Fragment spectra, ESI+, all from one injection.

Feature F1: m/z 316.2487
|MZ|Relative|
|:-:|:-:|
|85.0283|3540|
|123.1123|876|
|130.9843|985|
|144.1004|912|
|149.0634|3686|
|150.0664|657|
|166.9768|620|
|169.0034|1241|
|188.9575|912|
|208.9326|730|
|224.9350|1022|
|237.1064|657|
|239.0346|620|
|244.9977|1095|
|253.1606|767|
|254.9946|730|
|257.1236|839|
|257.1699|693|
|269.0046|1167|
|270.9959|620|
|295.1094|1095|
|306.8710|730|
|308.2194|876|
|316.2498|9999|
Best ion formula, uncertain: C17H34NO4+. Observed at 373 s.

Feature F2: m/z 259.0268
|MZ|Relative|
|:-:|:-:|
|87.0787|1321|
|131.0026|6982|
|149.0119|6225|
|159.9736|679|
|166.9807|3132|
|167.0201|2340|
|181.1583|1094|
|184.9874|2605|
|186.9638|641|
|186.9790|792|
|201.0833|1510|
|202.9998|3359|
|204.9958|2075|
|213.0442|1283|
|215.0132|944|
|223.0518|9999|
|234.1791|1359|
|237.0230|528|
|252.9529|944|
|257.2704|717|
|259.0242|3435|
Likely metal adduct ion. Observed at 414 s.

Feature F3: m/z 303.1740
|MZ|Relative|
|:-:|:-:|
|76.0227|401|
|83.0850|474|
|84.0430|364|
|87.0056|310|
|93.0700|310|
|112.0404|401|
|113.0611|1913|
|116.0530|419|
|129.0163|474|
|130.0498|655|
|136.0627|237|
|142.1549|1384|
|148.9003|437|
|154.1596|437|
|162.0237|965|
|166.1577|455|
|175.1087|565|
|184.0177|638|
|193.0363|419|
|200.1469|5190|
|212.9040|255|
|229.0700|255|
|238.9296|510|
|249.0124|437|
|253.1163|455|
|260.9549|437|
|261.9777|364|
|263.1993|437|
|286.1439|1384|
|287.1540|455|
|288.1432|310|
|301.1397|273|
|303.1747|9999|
Best ion formula, uncertain: C14H27N2O3S+. Observed at 388 s.
Possible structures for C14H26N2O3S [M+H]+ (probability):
- 17% 2-[(2-octyl-1,3-thiazolidine-4-carbonyl)amino]acetic acid, CCCCCCCCC1NC(C(=O)NCC(=O)O)CS1
- 83% something else
Annotated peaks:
- 303.1747 = C14H27N2O3S+ (precursor)
- 200.1469 = C11H22NS+
- 175.1087 = C7H15N2O3+
- 154.1596 = C10H20N+
- 130.0498 = C5H8NO3+
- 116.0530 = C5H10NS+
- 113.0611 = C6H9O2+
- 112.0404 = C5H6NO2+
- 93.0700 = C7H9+
- 83.0850 = C6H11+
- 76.0227 = C2H6NS+

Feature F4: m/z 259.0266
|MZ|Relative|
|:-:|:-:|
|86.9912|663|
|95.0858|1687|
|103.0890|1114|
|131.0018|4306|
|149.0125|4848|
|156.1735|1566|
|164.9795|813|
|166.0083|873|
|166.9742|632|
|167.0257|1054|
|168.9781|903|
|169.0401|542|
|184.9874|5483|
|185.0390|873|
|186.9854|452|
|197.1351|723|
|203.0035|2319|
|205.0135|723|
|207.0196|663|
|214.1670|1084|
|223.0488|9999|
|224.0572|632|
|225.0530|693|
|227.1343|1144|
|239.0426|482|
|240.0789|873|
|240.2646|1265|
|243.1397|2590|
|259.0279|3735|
Neutral losses: HCl to 223.0488. Observed at 381 s.

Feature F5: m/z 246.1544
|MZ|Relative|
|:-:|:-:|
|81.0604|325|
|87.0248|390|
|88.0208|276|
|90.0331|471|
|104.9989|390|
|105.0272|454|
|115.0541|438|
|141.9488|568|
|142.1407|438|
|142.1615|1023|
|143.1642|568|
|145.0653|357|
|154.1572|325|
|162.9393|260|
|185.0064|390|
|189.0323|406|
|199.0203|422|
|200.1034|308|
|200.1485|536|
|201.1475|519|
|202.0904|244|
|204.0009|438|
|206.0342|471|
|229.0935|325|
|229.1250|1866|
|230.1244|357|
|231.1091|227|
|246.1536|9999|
Best ion formula, uncertain: C12H24NO2S+. A better scan would help confirm this. Observed at 350 s.

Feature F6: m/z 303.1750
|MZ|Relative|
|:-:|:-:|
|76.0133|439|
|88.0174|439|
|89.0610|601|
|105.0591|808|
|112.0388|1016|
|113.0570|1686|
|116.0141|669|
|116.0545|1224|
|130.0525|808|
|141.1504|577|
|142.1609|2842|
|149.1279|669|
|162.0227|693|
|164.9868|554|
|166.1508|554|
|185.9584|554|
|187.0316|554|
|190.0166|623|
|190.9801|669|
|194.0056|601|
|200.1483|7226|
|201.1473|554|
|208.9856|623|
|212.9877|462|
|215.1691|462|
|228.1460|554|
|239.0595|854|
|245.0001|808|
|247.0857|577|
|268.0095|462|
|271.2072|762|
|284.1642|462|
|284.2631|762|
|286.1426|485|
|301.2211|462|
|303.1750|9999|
By mass alone: 149.1279 C6H17N2O2+, 89.0610 C4H9O2+. Observed at 389 s.

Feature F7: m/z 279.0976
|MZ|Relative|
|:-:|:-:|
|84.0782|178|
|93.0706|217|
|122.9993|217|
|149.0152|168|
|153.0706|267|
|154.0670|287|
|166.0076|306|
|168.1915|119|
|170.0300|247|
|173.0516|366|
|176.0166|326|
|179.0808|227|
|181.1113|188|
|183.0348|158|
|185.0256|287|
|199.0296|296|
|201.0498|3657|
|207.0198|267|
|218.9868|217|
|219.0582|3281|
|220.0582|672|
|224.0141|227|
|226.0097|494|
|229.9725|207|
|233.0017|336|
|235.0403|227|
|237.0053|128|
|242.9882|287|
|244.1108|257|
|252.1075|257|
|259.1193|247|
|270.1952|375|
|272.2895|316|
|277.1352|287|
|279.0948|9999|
Neutral losses: C6H6 to 201.0498. By mass alone: 93.0706 C7H9+. Observed at 378 s.

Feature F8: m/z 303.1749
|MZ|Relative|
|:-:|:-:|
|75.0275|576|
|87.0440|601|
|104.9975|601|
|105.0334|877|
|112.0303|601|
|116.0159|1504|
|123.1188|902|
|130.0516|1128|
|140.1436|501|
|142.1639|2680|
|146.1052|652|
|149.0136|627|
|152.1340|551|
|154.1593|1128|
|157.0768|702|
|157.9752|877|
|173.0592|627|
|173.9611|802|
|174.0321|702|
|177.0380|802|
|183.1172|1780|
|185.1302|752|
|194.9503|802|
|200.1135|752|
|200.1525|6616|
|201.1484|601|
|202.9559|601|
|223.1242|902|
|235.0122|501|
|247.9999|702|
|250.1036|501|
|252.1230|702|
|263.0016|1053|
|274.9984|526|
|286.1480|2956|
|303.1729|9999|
Neutral losses: NH3 to 286.1480. By mass alone: 154.1593 C10H20N+, 140.1436 C9H18N+, 87.0440 C4H7O2+. Observed at 390 s.

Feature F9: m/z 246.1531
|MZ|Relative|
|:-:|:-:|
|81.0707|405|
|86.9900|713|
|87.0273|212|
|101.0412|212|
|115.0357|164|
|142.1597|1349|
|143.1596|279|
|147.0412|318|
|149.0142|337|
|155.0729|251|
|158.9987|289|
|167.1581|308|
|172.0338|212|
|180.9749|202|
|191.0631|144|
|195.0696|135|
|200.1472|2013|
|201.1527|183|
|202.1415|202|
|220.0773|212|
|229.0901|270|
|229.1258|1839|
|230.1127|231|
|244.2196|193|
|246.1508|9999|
Best ion formula, uncertain: C12H24NO2S+. Observed at 353 s.
Annotated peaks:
- 246.1508 = C12H24NO2S+ (precursor)
- 229.1258 = C12H21O2S+ (loss of NH3)
- 200.1472 = C11H22NS+ (loss of CH2O2)
- 142.1597 = C9H20N+
- 101.0412 = C5H9S+
- 87.0273 = C4H7S+
- 86.9900 = C3H3OS+
- 81.0707 = C6H9+

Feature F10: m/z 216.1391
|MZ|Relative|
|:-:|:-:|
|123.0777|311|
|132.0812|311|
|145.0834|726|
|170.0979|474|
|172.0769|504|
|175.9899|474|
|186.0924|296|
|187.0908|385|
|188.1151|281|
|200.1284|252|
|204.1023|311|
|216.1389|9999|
Best ion formula, uncertain: C14H18NO+. Observed at 407 s.

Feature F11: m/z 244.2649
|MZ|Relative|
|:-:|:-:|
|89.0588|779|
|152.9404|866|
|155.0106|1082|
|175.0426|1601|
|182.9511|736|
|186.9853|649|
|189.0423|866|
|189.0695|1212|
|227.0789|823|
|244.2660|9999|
Best ion formula, uncertain: C15H34NO+. A better scan would help confirm this. Observed at 406 s.

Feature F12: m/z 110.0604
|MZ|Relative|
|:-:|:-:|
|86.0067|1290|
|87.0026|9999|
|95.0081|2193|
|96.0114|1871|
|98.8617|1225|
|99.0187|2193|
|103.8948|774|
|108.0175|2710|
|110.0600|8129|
Best ion formula, uncertain: C6H8NO+. A better scan would help confirm this. Some main peaks are unassigned, so the spectrum may be mixed. Observed at 367 s.

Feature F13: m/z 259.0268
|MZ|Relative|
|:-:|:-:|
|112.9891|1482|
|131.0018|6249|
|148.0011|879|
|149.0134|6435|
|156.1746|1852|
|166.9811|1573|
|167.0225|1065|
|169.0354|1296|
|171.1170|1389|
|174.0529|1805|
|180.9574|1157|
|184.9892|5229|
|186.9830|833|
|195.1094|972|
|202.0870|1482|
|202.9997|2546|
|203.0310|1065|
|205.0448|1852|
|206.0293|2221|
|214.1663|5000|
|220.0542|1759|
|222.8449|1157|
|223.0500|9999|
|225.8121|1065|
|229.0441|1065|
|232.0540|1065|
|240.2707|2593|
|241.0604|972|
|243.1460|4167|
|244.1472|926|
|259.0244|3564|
Neutral losses: HCl to 223.0500. Observed at 383 s.

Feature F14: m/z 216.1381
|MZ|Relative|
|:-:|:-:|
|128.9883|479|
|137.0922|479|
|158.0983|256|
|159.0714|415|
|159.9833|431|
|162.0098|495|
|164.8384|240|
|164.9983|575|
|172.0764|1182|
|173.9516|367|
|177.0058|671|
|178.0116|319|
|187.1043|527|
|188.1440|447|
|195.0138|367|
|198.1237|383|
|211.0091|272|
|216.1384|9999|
Likely formula C14H17NO ([M+H]+, ion C14H18NO+). Observed at 404 s.

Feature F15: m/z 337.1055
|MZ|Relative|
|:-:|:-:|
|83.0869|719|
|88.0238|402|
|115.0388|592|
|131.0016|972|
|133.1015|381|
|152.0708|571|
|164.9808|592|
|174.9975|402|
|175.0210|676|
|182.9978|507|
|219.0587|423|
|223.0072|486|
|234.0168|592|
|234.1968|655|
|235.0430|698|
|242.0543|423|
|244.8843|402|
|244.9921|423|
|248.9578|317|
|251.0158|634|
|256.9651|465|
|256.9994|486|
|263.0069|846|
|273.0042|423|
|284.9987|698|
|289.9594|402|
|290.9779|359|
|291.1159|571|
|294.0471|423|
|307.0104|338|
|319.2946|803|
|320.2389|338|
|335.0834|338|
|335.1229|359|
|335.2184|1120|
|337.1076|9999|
By mass alone: 133.1015 C10H13+, 115.0388 C5H7O3+, 83.0869 C6H11+. Observed at 377 s.

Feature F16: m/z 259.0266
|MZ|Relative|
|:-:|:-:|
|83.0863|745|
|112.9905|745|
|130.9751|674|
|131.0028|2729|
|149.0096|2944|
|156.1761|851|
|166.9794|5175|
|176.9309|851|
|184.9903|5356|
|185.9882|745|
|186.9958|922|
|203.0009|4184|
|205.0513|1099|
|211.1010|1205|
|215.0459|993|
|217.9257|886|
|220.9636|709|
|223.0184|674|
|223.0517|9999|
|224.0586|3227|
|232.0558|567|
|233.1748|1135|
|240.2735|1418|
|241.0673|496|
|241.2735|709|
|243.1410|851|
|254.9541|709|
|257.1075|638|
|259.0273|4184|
No confident match or formula. Observed at 380 s.

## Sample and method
Organism or sample type: Mus musculus
Instrument: maXis
Study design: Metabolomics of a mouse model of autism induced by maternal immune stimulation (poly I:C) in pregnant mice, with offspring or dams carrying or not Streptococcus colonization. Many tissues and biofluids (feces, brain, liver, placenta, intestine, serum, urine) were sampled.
This injection: material: fetal liver; treatment: saline, no Streptococcus
Project: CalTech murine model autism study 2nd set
